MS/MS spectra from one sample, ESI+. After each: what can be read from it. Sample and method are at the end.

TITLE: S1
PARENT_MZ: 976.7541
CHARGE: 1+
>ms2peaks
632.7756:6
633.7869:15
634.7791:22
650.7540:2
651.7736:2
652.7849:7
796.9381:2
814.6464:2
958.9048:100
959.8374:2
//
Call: Tentative composition C54H104NO13+. What was isolated is the M+2 isotope of that ion. RT 62.2 min.

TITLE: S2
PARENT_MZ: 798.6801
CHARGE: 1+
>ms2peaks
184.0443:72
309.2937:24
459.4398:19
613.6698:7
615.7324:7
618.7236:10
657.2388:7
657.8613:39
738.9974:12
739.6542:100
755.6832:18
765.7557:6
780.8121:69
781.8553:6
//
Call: Tentative composition C47H92NO8+. A better scan would help confirm this. Some main peaks are unassigned, so the spectrum may be mixed. RT 62.3 min.

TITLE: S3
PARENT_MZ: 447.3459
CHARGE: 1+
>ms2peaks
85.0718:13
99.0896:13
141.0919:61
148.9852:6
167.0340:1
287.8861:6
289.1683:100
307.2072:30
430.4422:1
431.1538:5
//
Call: Composition C28H47O4+; not identified further. A better scan would help confirm this. Some main peaks are unassigned, so the spectrum may be mixed. RT 62.3 min.

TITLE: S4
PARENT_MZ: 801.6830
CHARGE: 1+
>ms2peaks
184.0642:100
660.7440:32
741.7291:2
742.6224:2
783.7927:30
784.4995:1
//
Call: A weak lead: SM 41:1;O2, C46H93N2O6P, [M+H]+. Confidence 0.57. RT 62.3 min.

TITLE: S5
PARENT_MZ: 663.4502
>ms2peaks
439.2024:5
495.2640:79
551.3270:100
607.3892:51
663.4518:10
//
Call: Neutral losses: C4H8 to 607.3892. Likely Tris(2,4-di-tert-butylphenyl)phosphate, CC(C)(C)c1ccc(OP(=O)(Oc2ccc(C(C)(C)C)cc2C(C)(C)C)Oc2ccc(C(C)(C)C)cc2C(C)(C)C)c(C(C)(C)C)c1 or a close isomer (C42H63O4P, [M+H]+). Class: Organic phosphoric acids and derivatives. Confidence 0.75. RT 62.4 min.
Chance of each structure for C42H63O4P [M+H]+: Tris(2,4-di-tert-butylphenyl)phosphate, CC(C)(C)c1ccc(OP(=O)(Oc2ccc(C(C)(C)C)cc2C(C)(C)C)Oc2ccc(C(C)(C)C)cc2C(C)(C)C)c(C(C)(C)C)c1: 40%; tris(3,5-ditert-butylphenyl) phosphate, CC(C)(C)c1cc(OP(=O)(Oc2cc(C(C)(C)C)cc(C(C)(C)C)c2)Oc2cc(C(C)(C)C)cc(C(C)(C)C)c2)cc(C(C)(C)C)c1: 4%; something else: 56%

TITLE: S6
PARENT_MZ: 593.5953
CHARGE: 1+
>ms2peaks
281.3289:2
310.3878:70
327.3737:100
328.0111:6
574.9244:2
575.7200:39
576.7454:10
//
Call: Composition C38H77N2O2+; not identified further. A better scan would help confirm this. RT 62.5 min.

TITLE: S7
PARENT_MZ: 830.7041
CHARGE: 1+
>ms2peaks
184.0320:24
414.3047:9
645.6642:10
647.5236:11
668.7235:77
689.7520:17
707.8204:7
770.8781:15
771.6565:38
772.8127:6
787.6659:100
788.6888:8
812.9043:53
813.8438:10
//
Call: Composition C48H97NO7P+; not identified further. A better scan would help confirm this. RT 62.5 min.

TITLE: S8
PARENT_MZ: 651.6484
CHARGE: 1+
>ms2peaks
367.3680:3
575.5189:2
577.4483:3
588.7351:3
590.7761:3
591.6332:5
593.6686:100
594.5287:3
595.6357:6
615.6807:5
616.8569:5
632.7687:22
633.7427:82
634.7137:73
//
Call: Likely inorganic or metal-containing ion. A better scan would help confirm this. Confidence 0.71. RT 62.6 min.

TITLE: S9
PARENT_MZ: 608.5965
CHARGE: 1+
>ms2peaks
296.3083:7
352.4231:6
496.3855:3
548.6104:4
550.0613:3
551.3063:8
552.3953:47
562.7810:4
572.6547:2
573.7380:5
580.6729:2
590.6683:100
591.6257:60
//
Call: Tentative composition C39H78NO3+. A better scan would help confirm this. RT 62.8 min.

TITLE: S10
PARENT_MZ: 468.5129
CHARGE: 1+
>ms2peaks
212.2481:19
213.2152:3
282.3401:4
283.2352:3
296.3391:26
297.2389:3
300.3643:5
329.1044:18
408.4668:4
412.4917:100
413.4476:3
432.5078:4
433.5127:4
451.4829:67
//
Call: Tentative composition C31H66NO+. RT 62.9 min.

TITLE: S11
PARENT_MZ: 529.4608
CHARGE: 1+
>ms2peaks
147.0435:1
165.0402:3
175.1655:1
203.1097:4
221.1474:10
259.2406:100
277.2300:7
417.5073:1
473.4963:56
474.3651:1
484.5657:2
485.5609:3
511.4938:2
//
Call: Tentative composition C35H61O3+. Confidence 0.61. RT 62.9 min.

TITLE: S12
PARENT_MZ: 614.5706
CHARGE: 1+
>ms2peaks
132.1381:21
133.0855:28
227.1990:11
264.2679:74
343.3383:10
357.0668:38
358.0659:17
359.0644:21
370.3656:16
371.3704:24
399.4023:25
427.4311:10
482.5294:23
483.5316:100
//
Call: Neutral losses: C5H8O4 to 482.5294. Tentative composition C37H76NO5+. A better scan would help confirm this. RT 62.9 min.

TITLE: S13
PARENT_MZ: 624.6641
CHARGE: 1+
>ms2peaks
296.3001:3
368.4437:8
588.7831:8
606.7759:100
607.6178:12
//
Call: Composition C41H86NO2+; not identified further. A better scan would help confirm this. RT 63.0 min.

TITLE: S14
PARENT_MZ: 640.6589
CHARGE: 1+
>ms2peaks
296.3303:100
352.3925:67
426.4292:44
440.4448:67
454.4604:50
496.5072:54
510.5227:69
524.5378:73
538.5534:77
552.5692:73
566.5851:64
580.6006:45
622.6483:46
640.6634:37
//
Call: Neutral losses: H2O to 622.6483. Formula candidates: C41H86NO3+ (score 0.84, explains 100%). Top candidate: [M+H]+ of C41H85NO3. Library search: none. RT 63.0 min.

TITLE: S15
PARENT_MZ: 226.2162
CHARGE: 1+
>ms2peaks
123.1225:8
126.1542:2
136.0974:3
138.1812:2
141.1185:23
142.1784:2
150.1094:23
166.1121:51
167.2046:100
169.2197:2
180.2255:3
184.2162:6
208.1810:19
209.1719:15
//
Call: Tentative composition C14H28NO+. A better scan would help confirm this. Some main peaks are unassigned, so the spectrum may be mixed. RT 63.0 min.

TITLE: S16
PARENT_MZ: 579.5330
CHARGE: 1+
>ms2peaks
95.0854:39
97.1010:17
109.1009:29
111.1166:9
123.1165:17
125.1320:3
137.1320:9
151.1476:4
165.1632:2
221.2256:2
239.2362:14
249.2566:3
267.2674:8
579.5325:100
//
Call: Tentative composition C37H71O4+. RT 63.0 min.

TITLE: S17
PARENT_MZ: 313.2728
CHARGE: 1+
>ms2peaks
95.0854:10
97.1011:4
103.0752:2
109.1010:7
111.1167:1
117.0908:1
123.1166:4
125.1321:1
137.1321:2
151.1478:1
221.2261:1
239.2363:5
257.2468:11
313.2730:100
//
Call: Likely the lipid MG 16:0 (C19H38O4, [M+H-H2O]+). Confidence 0.74. RT 63.0 min.

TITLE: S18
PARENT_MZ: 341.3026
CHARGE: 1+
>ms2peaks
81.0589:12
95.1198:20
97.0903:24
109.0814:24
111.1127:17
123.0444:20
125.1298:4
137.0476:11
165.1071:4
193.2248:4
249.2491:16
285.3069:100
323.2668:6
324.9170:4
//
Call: Tentative composition C21H41O3+. A better scan would help confirm this. RT 63.1 min.

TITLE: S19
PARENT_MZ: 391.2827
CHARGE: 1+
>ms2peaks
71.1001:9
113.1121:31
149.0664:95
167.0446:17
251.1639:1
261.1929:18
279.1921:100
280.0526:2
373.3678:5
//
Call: Tentative composition C24H39O4+. A better scan would help confirm this. Some main peaks are unassigned, so the spectrum may be mixed. RT 63.2 min.

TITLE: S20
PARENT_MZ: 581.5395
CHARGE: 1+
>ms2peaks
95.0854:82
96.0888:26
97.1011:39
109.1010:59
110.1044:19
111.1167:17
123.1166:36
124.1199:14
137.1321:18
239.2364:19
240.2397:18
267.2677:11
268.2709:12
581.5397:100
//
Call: Fragments with one fitting formula: 137.1321 C10H17+, 123.1166 C9H15+, 109.1010 C8H13+, 97.1011 C7H13+, 95.0854 C7H11+. Formula candidates: C39H69N2O+ (score 0.22, explains 63%). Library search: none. RT 63.2 min.

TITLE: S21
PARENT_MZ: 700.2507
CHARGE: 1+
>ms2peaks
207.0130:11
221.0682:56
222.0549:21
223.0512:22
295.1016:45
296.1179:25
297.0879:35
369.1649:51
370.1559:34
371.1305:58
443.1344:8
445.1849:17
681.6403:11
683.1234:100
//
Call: Likely siloxane background ion. A better scan would help confirm this. Confidence 0.93. RT 63.3 min.

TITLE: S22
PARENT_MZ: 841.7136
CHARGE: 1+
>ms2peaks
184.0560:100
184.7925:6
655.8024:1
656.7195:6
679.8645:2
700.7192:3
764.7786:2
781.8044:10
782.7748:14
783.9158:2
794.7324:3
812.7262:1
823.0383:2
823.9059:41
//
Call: Composition C49H98N2O6P+; not identified further. A better scan would help confirm this. Some main peaks are unassigned, so the spectrum may be mixed. RT 63.7 min.

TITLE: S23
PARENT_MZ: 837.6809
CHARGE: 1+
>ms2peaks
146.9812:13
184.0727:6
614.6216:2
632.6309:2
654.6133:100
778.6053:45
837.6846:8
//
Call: Neutral losses: C3H9N to 778.6053. Likely the lipid SM 42:1;O2 (C47H95N2O6P, [M+Na]+). Confidence 0.83. RT 63.7 min.

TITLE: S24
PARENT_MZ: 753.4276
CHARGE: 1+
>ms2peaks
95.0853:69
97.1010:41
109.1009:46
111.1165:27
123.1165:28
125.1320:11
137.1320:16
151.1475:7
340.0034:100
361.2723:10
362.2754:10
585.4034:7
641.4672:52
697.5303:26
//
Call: Fragments with one fitting formula: 123.1165 C9H15+, 111.1165 C8H15+, 109.1009 C8H13+, 97.1010 C7H13+, 95.0853 C7H11+. Formula: undetermined. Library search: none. RT 63.7 min.

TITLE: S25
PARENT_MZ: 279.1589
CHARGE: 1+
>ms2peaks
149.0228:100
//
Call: Ion C16H23O4+, likely [M+H]+ of C16H22O4; structure open. Class: Benzene and substituted derivatives. A better scan would help confirm this. Confidence 0.85. RT 63.8 min.
Chance of each structure for C16H22O4 [M+H]+: Diisobutyl phthalate, CC(C)COC(=O)c1ccccc1C(=O)OCC(C)C: 27%; Dibutyl phthalate, CCCCOC(=O)c1ccccc1C(=O)OCCCC: 4%; Octyl hydrogen phthalate, CCCCCCCCOC(=O)c1ccccc1C(=O)O: 4%; something else: 65%

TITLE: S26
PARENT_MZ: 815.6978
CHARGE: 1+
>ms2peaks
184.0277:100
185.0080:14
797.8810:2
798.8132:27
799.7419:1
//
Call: Likely the lipid SM 42:1;O2 (C47H95N2O6P, [M+H]+). Confidence 0.74. RT 63.8 min.

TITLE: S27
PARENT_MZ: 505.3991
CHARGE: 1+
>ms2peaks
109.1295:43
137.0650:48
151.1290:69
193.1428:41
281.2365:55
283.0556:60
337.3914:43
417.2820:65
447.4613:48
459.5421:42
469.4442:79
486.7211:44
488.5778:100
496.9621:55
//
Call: Formula: undetermined. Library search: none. RT 63.9 min.

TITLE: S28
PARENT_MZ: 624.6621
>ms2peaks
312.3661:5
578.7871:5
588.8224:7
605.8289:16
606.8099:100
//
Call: Likely inorganic or metal-containing ion. A better scan would help confirm this. Confidence 0.78. RT 64.0 min.

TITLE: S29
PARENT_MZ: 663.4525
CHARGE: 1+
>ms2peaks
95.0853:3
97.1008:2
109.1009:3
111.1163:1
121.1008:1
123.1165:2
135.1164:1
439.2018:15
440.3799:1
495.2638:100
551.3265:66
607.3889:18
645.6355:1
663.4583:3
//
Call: Neutral losses: C4H8 to 607.3889. Likely Tris(2,4-di-tert-butylphenyl)phosphate, CC(C)(C)c1ccc(OP(=O)(Oc2ccc(C(C)(C)C)cc2C(C)(C)C)Oc2ccc(C(C)(C)C)cc2C(C)(C)C)c(C(C)(C)C)c1 or a close isomer (C42H63O4P, [M+H]+). Class: Organic phosphoric acids and derivatives. Confidence 0.75. RT 64.0 min.
Chance of each structure for C42H63O4P [M+H]+: Tris(2,4-di-tert-butylphenyl)phosphate, CC(C)(C)c1ccc(OP(=O)(Oc2ccc(C(C)(C)C)cc2C(C)(C)C)Oc2ccc(C(C)(C)C)cc2C(C)(C)C)c(C(C)(C)C)c1: 40%; tris(3,5-ditert-butylphenyl) phosphate, CC(C)(C)c1cc(OP(=O)(Oc2cc(C(C)(C)C)cc(C(C)(C)C)c2)Oc2cc(C(C)(C)C)cc(C(C)(C)C)c2)cc(C(C)(C)C)c1: 4%; something else: 56%

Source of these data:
Organism or sample type: Homo sapiens
Instrument: LTQ Orbitrap Velos
Time: 48 h
Material: primary lung fibroblasts
Method: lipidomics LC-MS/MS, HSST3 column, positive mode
Treatment: icMERS-CoV infection
Project: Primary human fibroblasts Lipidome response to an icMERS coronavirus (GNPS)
